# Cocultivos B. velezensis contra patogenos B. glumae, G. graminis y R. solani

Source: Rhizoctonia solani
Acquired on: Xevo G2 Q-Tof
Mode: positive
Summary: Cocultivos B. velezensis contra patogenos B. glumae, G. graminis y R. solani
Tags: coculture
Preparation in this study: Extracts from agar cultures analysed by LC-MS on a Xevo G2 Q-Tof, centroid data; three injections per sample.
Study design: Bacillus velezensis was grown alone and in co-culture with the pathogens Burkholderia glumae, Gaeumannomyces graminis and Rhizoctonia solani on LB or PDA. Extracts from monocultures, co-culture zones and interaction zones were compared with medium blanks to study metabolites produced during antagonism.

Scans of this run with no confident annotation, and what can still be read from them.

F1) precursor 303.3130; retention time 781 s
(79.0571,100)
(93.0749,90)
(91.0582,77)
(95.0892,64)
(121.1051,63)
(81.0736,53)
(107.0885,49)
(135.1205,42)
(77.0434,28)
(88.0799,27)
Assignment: No confident formula. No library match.

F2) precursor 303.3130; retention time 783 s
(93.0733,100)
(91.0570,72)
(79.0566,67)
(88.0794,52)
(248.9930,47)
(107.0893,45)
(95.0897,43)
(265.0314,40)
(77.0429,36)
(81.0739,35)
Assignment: No confident formula. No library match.

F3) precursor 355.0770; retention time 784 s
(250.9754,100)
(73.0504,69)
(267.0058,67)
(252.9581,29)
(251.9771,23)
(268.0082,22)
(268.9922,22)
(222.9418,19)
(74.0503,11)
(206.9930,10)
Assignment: Reads as inorganic or metal-containing ion.

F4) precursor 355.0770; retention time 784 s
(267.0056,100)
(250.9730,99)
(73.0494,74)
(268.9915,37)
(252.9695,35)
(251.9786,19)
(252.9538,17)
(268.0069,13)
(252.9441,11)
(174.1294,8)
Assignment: Reads as inorganic or metal-containing ion.

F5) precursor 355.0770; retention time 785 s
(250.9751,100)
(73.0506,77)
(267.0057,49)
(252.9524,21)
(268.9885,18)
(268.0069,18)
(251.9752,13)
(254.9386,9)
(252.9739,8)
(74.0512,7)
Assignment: Reads as inorganic or metal-containing ion.

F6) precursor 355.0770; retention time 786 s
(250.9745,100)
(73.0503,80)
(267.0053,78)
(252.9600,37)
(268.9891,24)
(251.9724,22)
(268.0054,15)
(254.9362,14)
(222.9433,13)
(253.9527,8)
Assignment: Reads as inorganic or metal-containing ion.

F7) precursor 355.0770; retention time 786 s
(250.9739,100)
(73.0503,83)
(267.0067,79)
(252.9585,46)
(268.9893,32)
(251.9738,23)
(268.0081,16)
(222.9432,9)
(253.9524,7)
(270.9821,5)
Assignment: Reads as inorganic or metal-containing ion.

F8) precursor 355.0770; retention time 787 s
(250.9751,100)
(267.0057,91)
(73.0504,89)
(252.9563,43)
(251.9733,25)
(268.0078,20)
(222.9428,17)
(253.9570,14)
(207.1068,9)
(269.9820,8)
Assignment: Reads as inorganic or metal-containing ion.

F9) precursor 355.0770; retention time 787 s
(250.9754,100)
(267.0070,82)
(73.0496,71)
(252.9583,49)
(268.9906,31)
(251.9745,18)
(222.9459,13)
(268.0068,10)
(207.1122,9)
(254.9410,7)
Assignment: Reads as inorganic or metal-containing ion.

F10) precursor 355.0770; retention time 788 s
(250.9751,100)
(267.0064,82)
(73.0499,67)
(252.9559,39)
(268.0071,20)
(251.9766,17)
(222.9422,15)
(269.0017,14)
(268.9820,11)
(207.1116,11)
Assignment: Reads as inorganic or metal-containing ion.

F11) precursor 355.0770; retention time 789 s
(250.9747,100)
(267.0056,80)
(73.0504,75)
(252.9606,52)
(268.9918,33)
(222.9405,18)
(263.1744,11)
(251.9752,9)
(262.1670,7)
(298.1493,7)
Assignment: Reads as inorganic or metal-containing ion.

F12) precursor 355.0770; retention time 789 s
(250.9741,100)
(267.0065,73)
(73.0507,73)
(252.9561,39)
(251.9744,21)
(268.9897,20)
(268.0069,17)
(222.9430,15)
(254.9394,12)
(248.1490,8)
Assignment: Reads as inorganic or metal-containing ion.

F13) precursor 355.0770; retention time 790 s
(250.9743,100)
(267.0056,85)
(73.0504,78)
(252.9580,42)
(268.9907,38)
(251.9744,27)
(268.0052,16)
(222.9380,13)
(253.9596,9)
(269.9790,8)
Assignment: Reads as inorganic or metal-containing ion.

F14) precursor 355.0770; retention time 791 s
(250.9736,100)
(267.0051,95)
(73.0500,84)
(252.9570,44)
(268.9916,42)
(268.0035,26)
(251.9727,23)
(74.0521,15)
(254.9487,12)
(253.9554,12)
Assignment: Reads as inorganic or metal-containing ion.

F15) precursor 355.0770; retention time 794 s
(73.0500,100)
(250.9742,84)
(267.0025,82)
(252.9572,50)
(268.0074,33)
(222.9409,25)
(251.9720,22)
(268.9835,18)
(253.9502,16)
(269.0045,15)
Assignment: Reads as inorganic or metal-containing ion.

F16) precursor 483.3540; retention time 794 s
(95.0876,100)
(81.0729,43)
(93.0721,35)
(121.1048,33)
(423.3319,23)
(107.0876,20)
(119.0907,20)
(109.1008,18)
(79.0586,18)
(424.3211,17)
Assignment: Neutral losses: C2H4O2 to 423.3319. No confident formula. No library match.

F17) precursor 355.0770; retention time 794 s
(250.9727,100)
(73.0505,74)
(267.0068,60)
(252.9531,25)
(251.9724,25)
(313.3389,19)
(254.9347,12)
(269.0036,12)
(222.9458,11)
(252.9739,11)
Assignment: Reads as inorganic or metal-containing ion.

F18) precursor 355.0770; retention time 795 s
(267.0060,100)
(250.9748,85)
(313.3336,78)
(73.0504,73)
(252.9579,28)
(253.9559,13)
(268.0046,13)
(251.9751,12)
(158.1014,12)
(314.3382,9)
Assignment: Reads as inorganic or metal-containing ion. A better scan would help confirm this.

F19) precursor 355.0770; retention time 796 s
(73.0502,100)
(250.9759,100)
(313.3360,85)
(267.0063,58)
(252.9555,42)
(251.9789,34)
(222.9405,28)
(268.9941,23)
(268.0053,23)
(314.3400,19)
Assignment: Reads as inorganic or metal-containing ion. A better scan would help confirm this.

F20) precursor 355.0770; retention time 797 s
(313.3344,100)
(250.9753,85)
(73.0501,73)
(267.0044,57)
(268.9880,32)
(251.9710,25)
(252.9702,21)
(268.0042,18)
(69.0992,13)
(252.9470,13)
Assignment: Reads as inorganic or metal-containing ion. A better scan would help confirm this.

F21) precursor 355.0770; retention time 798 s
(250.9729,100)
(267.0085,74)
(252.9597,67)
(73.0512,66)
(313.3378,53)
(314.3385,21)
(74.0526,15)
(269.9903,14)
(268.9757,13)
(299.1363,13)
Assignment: Reads as inorganic or metal-containing ion. A better scan would help confirm this.

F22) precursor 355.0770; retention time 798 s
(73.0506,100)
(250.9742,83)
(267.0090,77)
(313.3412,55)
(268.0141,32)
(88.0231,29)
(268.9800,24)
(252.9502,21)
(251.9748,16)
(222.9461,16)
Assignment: Reads as inorganic or metal-containing ion. A better scan would help confirm this.

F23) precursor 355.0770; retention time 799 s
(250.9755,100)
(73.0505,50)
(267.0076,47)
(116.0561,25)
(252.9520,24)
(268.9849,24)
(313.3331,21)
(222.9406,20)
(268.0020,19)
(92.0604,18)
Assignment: Reads as inorganic or metal-containing ion. A better scan would help confirm this.

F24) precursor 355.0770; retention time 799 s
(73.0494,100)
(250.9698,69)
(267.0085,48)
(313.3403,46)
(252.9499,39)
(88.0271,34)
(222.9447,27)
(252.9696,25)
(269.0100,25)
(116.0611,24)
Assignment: Reads as inorganic or metal-containing ion. A better scan would help confirm this.

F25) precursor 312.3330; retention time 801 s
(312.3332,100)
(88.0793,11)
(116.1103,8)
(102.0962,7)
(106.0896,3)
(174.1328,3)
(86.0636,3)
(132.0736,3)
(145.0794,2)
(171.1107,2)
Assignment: No confident formula. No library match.

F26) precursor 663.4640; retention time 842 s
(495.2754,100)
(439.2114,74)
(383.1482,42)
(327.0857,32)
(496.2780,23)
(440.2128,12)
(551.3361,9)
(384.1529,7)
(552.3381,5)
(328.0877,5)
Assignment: Candidate ion formulas, none certain: C35H68O9P+ (65% of fragment height). The first would be C35H67O9P as [M+H]+. Under C35H68O9P+: assigned ions: 551.3361 C27H52O9P+, 495.2754 C23H44O9P+, 439.2114 C19H36O9P+, 383.1482 C15H28O9P+, 327.0857 C11H20O9P+. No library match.

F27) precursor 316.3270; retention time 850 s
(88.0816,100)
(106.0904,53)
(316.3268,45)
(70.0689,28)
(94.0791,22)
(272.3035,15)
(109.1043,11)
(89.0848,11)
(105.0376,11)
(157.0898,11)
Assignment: No confident formula. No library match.

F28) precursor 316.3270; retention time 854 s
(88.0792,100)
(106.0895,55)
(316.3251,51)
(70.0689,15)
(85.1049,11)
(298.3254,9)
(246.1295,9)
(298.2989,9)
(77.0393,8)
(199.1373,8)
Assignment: Low-mass fragments fit 77.0393 C6H5+. No confident formula. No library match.

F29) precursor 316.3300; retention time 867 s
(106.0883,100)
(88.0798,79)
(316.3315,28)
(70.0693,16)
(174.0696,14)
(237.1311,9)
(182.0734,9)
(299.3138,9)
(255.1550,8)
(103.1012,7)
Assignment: No confident formula. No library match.

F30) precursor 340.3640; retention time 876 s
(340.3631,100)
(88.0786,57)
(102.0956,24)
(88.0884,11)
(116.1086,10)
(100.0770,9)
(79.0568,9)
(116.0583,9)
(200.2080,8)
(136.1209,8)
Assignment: Low-mass fragments fit 100.0770 C5H10NO+. No confident formula. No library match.

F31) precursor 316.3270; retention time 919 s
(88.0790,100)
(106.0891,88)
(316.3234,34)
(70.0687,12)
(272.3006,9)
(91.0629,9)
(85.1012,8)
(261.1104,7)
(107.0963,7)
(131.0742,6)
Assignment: Low-mass fragments fit 85.1012 C6H13+. No confident formula. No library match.

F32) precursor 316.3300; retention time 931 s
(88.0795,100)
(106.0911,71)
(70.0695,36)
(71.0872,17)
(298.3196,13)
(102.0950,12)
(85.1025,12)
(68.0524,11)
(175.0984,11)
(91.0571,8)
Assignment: Neutral losses: H2O to 298.3196. Low-mass fragments fit 85.1025 C6H13+. No confident formula. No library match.

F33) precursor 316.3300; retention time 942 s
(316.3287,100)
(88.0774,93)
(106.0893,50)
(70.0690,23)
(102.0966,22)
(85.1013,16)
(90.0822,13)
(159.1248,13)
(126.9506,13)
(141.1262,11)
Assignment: Low-mass fragments fit 85.1013 C6H13+. No confident formula. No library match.

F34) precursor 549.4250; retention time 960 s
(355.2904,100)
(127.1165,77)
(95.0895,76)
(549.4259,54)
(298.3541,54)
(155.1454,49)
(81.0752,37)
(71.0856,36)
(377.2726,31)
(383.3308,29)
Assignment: Low-mass fragments fit 71.0856 C5H11+. No confident formula. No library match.
